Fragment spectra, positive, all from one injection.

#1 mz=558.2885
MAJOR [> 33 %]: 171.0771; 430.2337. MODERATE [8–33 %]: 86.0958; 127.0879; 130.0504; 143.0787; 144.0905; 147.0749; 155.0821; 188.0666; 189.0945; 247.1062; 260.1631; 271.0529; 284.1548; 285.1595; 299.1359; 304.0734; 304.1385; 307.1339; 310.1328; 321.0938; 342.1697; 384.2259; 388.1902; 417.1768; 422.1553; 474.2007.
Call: Ion C23H40N7O9+, likely [M+H]+ of C23H39N7O9; structure open. Likely class: Carboxylic acids and derivatives. A better scan would help confirm this. Estimated probability 0.90. Retention time: 2.1 min.
Peak assignments: 86.0958 = C5H12N+ | 130.0504 = C5H8NO3+ | 155.0821 = C7H11N2O2+ | 171.0771 = C7H11N2O3+ | 260.1631 = C16H22NO2+ | 284.1548 = C8H22N5O6+ | 321.0938 = C11H17N2O9+ | 417.1768 = C20H25N4O6+ | 430.2337 = C21H30N6O4+•

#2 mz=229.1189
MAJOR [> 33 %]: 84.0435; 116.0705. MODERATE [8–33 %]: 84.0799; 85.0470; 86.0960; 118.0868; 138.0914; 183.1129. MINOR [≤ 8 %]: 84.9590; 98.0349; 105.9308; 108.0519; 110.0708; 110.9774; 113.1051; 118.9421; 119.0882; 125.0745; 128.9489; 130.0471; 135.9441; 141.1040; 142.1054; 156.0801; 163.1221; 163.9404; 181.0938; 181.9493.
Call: Ion C10H17N2O4+, likely [M+H]+ of C10H16N2O4; structure open. Likely class: Carboxylic acids and derivatives. Estimated probability 0.75. Retention time: 2.1 min.
Peak assignments: 84.0435 = C4H6NO+ | 84.0799 = C5H10N+ | 86.0960 = C5H12N+ | 116.0705 = C5H10NO2+ | 118.0868 = C5H12NO2+ | 138.0914 = C8H12NO+ (C2H5NO3 lost) | 183.1129 = C9H15N2O2+ (CH2O2 lost)

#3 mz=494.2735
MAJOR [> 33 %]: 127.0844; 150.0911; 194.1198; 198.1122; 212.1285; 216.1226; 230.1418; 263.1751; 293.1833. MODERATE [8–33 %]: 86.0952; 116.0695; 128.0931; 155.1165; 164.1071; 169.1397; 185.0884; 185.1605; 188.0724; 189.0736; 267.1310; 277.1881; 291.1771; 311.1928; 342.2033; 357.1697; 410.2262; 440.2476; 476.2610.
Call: Losses from the precursor: H2O to 476.2610. Small ions: 164.1071 C10H14NO+, 116.0695 C5H10NO2+. Retention time: 2.1 min.

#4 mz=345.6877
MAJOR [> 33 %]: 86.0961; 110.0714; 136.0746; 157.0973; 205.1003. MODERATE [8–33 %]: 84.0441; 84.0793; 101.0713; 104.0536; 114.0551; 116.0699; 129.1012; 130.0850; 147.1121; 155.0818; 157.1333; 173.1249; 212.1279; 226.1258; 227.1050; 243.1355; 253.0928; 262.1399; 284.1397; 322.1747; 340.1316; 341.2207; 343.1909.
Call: Small ions: 116.0699 C5H10NO2+, 114.0551 C5H8NO2+, 101.0713 C4H9N2O+, 86.0961 C5H12N+, 84.0441 C4H6NO+. Retention time: 2.2 min.

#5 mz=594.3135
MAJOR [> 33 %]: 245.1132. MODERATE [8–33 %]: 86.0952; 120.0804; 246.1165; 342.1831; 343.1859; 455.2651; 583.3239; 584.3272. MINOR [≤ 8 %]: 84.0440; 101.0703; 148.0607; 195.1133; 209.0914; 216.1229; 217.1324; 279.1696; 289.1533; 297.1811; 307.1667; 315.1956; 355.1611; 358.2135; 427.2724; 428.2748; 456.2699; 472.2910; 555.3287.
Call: Small ions: 120.0804 C8H10N+, 101.0703 C4H9N2O+, 84.0440 C4H6NO+. Retention time: 2.8 min.

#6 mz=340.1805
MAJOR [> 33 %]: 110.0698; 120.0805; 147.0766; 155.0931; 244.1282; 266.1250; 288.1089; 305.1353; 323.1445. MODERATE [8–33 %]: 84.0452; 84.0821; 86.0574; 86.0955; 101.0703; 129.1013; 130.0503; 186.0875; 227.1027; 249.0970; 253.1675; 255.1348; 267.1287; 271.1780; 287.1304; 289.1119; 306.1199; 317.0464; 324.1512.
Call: Small ions: 130.0503 C5H8NO3+, 120.0805 C8H10N+, 101.0703 C4H9N2O+, 86.0955 C5H12N+, 84.0452 C4H6NO+. Retention time: 2.2 min.

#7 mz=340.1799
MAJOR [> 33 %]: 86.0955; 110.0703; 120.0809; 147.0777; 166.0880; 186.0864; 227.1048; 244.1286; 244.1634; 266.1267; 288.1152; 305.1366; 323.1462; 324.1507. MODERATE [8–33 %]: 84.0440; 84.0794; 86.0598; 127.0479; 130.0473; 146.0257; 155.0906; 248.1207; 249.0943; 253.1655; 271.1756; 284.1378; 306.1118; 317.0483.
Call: Small ions: 120.0809 C8H10N+, 110.0703 C5H8N3+, 86.0955 C5H12N+, 86.0598 C4H8NO+, 84.0440 C4H6NO+. Retention time: 2.2 min.

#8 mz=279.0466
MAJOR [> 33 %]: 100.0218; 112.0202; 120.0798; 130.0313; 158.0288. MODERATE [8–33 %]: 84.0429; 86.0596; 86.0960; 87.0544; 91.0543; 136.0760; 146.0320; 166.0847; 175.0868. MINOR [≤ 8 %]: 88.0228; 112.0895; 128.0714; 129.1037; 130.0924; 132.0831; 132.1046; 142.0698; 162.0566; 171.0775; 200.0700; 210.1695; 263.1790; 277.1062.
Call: Small ions: 91.0543 C7H7+, 87.0544 C3H7N2O+, 86.0596 C4H8NO+. Retention time: 2.1 min.

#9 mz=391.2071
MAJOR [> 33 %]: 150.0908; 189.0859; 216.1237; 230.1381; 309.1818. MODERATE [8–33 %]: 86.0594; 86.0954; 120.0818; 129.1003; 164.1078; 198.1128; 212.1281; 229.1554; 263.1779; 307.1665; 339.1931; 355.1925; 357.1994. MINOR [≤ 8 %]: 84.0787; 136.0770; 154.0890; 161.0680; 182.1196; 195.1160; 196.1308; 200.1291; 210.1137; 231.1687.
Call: Ion C17H31N2O8+, likely [M+H]+ of C17H30N2O8; structure open. A better scan would help confirm this. Estimated probability 0.74. Retention time: 2.2 min.
Peak assignments: 86.0594 = C4H8NO+ | 86.0954 = C5H12N+ | 150.0908 = C9H12NO+ | 189.0859 = C7H13N2O4+ | 195.1160 = C15H15+ | 198.1128 = C10H16NO3+ | 212.1281 = C11H18NO3+ | 216.1237 = C10H18NO4+ | 229.1554 = C11H21N2O3+ | 230.1381 = C11H20NO4+ | 231.1687 = C11H23N2O3+ | 307.1665 = C16H23N2O4+ (CH8O4 lost) | 309.1818 = C16H25N2O4+ (CH6O4 lost)

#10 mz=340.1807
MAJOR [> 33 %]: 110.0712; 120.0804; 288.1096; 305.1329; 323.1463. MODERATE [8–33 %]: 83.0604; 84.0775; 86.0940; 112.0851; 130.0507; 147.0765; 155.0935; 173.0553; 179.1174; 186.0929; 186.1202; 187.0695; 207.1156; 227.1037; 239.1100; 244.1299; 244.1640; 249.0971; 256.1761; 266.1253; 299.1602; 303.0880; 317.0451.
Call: Small ions: 120.0804 C8H10N+, 83.0604 C4H7N2+. Retention time: 2.2 min.

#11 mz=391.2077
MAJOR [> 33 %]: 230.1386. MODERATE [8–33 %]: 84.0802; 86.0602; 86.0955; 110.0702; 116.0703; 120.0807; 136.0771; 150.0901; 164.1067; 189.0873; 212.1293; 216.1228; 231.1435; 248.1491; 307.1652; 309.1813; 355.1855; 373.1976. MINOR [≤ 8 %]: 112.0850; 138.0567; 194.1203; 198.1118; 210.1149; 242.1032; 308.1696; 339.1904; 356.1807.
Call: Ion C17H31N2O8+, likely [M+H]+ of C17H30N2O8; structure open. Likely class: Carboxylic acids and derivatives. A better scan would help confirm this. Estimated probability 0.87. Retention time: 2.2 min.
Ranked candidates for C17H30N2O8 [M+H]+: CC(C)CC(NCC(=O)C(O)C(O)C(O)CO)C(=O)N1CCCC1C(=O)O (in silico) (0.16) | none of these (0.84)
Peak assignments: 84.0802 = C5H10N+ | 86.0602 = C4H8NO+ | 86.0955 = C5H12N+ | 116.0703 = C5H10NO2+ | 120.0807 = C8H10N+ | 150.0901 = C9H12NO+ | 164.1067 = C10H14NO+ | 189.0873 = C7H13N2O4+ | 198.1118 = C10H16NO3+ | 212.1293 = C14H16N2+• | 216.1228 = C10H18NO4+ | 230.1386 = C11H20NO4+ | 242.1032 = C11H16NO5+ | 248.1491 = C11H22NO5+ | 307.1652 = C16H23N2O4+ (CH8O4 lost) | 309.1813 = C16H25N2O4+ (CH6O4 lost) | 355.1855 = C17H27N2O6+ (2 H2O lost) | 373.1976 = C17H29N2O7+ (H2O lost)

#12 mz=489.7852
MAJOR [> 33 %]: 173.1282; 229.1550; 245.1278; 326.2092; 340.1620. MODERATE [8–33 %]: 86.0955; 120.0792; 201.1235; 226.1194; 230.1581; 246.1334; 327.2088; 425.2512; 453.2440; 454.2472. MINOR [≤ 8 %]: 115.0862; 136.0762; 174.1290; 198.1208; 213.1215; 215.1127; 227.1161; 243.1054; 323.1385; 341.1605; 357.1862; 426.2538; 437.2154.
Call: Small ions: 136.0762 C8H10NO+, 115.0862 C5H11N2O+, 86.0955 C5H12N+. Retention time: 2.8 min.

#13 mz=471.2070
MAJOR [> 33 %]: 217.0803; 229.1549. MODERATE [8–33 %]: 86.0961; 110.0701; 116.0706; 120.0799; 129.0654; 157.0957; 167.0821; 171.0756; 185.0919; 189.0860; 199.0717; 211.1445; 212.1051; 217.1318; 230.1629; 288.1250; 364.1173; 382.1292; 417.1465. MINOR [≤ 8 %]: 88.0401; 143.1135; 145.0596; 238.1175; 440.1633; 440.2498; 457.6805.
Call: Small ions: 171.0756 C7H11N2O3+, 145.0596 C5H9N2O3+, 129.0654 C5H9N2O2+, 120.0799 C8H10N+, 116.0706 C5H10NO2+, 88.0401 C3H6NO2+, 86.0961 C5H12N+. Retention time: 2.9 min.

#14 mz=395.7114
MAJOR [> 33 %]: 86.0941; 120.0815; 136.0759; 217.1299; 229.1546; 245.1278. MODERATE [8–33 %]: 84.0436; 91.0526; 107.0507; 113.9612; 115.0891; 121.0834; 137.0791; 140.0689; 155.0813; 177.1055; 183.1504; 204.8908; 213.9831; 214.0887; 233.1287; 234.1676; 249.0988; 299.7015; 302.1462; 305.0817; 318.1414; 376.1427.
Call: Small ions: 136.0759 C8H10NO+, 120.0815 C8H10N+, 84.0436 C4H6NO+. Retention time: 3.0 min.

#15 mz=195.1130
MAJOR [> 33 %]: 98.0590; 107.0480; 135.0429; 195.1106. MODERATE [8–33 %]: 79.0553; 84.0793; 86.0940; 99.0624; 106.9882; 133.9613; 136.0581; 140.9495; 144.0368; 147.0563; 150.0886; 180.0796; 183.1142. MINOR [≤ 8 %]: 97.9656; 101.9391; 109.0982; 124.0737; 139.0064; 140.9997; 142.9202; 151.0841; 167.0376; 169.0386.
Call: The ion is C10H15N2O2+. A better scan would help confirm this. Estimated probability 0.96. Retention time: 2.1 min.
Peak assignments: 98.0590 = C5H8NO+ (C5H7NO lost) | 107.0480 = C7H7O+ (C3H8N2O lost) | 135.0429 = C8H7O2+ (C2H8N2 lost) | 195.1106 = C10H15N2O2+ (precursor)

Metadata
Organism or sample type: Cutibacterium acnes
Instrument: maXis
Extract: methanol
Material: bacterial culture
Medium: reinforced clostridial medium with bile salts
Strain: Propionibacterium acnes HL063PA2
Method: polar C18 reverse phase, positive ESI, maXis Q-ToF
Time: 72 h anaerobic incubation
Study: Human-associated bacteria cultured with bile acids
